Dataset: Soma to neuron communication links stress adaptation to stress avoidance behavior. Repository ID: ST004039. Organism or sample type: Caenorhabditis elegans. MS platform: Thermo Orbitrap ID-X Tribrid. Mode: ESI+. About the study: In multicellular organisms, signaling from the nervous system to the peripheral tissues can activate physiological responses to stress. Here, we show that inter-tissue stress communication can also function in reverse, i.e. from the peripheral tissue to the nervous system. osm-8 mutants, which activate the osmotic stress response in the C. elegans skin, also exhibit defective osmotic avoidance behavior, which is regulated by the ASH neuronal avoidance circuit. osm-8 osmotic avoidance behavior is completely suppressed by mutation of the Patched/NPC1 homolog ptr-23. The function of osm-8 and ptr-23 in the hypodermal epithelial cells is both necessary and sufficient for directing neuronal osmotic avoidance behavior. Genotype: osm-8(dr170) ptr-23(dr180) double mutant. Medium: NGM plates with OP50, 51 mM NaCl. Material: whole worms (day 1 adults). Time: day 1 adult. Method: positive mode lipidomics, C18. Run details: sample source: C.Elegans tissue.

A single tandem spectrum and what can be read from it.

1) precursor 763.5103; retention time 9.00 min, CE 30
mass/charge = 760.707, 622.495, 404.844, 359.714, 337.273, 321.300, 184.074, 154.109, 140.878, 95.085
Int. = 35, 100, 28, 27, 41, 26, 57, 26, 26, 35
Best ion formula, uncertain: C43H73NO8P+. The selected precursor is its M+1 isotope peak. Estimated probability 0.90.
